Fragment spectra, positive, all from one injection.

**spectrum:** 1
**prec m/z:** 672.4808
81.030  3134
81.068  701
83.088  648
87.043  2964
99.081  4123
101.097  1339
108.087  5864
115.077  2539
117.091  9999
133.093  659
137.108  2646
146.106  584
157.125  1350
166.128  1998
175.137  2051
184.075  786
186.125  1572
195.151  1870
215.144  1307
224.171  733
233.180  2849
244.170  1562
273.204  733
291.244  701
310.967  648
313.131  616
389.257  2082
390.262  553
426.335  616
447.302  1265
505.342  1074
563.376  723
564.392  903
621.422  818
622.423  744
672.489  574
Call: By mass alone: 137.108 C8H13N2+, 115.077 C6H11O2+, 101.097 C6H13O+. Elutes at 8.3 min.

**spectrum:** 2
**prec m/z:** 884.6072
85.102  326 [C6H13+]
99.044  176 [C5H7O2+]
99.080  185 [C6H11O+]
109.101  181 [C8H13+]
137.068  190
166.052  199
166.122  176 [C8H17NNaO+]
174.950  158 [C2NaO8+]
254.278  158
264.264  348
266.291  380
267.288  425
272.266  398
284.299  312
285.303  199
347.093  199
365.110  172 [C14H21O11+]
467.825  194
481.274  172
520.509  285
538.523  1804 [C34H68NO3+]
539.525  963 [C38H67O+]
540.505  208 [C33H66NO4+]
556.456  167 [C30H63NNaO6+]
556.533  2174 [C34H70NO4+]
557.533  1717
558.534  235
560.504  285 [C34H67NNaO3+]
666.966  163
721.230  163
722.571  493
723.559  172
724.559  276
778.547  181
864.690  203
884.608  9999 [C46H87NNaO13+ (precursor)]
Call: Likely the lipid Hex2Cer 34:1;O2 (C46H87NO13, [M+Na]+). Another ion of the same compound would help confirm this. Elutes at 8.4 min.

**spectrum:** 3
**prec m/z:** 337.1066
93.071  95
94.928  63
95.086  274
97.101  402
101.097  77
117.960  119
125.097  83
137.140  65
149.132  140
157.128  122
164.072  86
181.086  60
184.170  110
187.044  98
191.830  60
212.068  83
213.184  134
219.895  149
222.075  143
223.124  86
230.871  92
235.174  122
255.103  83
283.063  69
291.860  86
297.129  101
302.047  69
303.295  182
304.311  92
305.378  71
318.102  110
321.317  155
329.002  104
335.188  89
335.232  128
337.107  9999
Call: Ion formula probably C18H18NaO5+. A better scan would help confirm this. Elutes at 8.5 min.

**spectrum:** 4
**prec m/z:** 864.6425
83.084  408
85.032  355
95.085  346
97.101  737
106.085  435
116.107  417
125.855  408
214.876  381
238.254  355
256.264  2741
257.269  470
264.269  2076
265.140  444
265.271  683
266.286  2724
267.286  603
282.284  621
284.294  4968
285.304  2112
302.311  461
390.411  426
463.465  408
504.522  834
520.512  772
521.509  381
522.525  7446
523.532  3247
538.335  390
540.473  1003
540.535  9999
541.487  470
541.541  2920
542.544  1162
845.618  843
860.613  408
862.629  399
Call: Composition C46H90NO13+; not identified further. Elutes at 8.6 min.

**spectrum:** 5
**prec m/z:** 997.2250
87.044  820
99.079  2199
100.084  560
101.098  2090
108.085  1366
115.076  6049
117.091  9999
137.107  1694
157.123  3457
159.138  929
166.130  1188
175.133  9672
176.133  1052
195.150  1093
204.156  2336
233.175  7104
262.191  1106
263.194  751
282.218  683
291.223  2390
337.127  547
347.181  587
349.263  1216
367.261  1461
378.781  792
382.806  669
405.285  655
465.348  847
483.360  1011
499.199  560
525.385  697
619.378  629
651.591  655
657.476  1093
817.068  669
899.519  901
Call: By mass alone: 137.107 C8H13N2+, 87.044 C4H7O2+. Elutes at 8.8 min.

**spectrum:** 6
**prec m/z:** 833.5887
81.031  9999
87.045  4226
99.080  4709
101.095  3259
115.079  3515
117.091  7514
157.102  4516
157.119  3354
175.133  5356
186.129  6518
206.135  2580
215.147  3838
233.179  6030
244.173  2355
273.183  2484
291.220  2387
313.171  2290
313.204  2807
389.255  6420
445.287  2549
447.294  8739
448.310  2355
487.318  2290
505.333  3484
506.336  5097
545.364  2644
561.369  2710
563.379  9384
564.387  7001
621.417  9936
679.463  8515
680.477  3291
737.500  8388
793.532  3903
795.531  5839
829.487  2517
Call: By mass alone: 157.102 C12H13+, 87.045 C4H7O2+. Elutes at 8.8 min.

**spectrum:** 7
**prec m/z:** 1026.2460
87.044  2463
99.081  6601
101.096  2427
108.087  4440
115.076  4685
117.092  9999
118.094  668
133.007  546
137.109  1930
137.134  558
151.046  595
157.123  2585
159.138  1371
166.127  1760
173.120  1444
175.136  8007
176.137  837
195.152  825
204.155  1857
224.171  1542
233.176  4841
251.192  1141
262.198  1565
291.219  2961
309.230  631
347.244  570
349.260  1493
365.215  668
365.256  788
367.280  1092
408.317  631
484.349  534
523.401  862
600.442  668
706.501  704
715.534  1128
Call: By mass alone: 137.109 C8H13N2+, 117.092 C6H13O2+, 87.044 C4H7O2+. Elutes at 9.2 min.

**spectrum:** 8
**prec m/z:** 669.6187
83.086  1550 [C6H11+]
95.085  3781 [C7H11+]
109.102  1203 [C8H13+]
111.119  739
123.121  652
133.103  1130 [C10H13+]
135.116  1623
137.129  797
145.104  1188
147.066  754
147.118  2290 [C11H15+]
148.123  623
149.048  1116
151.148  638
153.054  638
161.134  3261 [C12H17+]
163.151  1565
167.059  1000
173.130  1145
175.148  1841
187.147  1072
193.168  782
193.202  797
199.148  739
201.164  724 [C15H21+]
208.219  754
219.205  623
225.043  855
233.228  724 [C17H29+]
273.261  884
355.070  1290
356.061  652
369.354  9999 [C27H45+]
370.357  3464
371.368  1421 [C27H47+]
667.488  666
Call: Ion formula probably C45H81O3+. Elutes at 9.5 min.
Candidates for C45H80O3 [M+H]+, with the chance of each: 38% CCCCCCC(O)CCCCCCCCCCC(=O)OC1CCC2(C)C(=CCC3C2CCC2(C)C(C(C)CCCC(C)C)CCC32)C1; 9% CCCCCCCCCCCCCCCCCOC(=O)OC1CCC2(C)C(=CCC3C2CCC2(C)C(C(C)CCCC(C)C)CCC32)C1; 5% CC(C)CCCC(C)C1CCC2C3CC=C4CC(OC(=O)CCCCCCCCCCCCCCCCCO)CCC4(C)C3CCC12C; 48% none of these

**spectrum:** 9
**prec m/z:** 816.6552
81.070  579 [C6H9+]
101.097  599 [C6H13O+]
112.083  501
117.091  707 [C6H13O2+]
133.100  746
137.096  481 [C9H13O+]
137.133  579 [C10H17+]
157.122  1532
175.133  1522 [C9H19O3+]
209.131  481
233.181  619
235.171  471 [C15H23O2+]
245.226  756
262.251  2732
263.267  511
280.263  914
281.270  1395
298.274  992 [C18H36NO2+]
355.073  972
356.341  658
380.249  756
408.766  471
438.287  864 [C24H40NO6+]
447.272  540
503.326  776 [C26H47O9+]
563.380  579 [C29H55O10+]
600.576  579
618.586  530 [C40H76NO3+ (C6H14O7 lost)]
619.590  854
636.602  4126
637.603  2534
638.604  982
654.608  9999 [C40H80NO5+ (C6H10O5 lost)]
655.608  5126 [C44H79O3+ (C2H11NO7 lost)]
656.614  1188
813.623  511
Call: C46H90NO10+; most likely C46H89NO10 as [M+H]+. No structure assigned. A better scan would help confirm this. Elutes at 9.7 min.

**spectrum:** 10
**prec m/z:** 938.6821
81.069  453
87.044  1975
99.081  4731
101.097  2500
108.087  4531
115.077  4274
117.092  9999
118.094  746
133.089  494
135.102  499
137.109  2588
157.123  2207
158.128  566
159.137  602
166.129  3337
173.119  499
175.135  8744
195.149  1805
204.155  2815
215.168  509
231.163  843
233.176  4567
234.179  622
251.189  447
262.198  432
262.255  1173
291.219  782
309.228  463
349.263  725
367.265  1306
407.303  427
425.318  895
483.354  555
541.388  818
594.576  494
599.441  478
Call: By mass alone: 137.109 C8H13N2+, 115.077 C6H11O2+, 87.044 C4H7O2+. Elutes at 9.8 min.

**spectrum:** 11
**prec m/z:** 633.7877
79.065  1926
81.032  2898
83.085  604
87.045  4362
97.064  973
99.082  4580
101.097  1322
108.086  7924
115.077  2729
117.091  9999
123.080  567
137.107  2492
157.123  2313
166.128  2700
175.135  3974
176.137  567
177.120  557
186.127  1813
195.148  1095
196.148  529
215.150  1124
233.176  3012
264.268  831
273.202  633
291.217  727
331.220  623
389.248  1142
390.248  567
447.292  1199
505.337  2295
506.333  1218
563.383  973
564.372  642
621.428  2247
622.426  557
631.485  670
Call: By mass alone: 137.107 C8H13N2+, 115.077 C6H11O2+, 99.082 C6H11O+, 87.045 C4H7O2+. Elutes at 9.8 min.

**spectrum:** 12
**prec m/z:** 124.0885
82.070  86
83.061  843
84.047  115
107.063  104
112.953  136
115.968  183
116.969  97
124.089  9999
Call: Neutral losses: NH3 to 107.063. By mass alone: 83.061 C4H7N2+. Elutes at 10.0 min.

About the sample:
Source: Homo sapiens
Instrument: maXis
Preparation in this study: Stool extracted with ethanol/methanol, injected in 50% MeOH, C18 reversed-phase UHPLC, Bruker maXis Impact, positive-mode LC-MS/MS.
Clinical group: rotavirus vaccine non-responder
Recent antibiotic use: Never
Material: stool
Extract: ethanol extraction
Study: CMI - UVA Fecal Metabolomics 10.11.2018
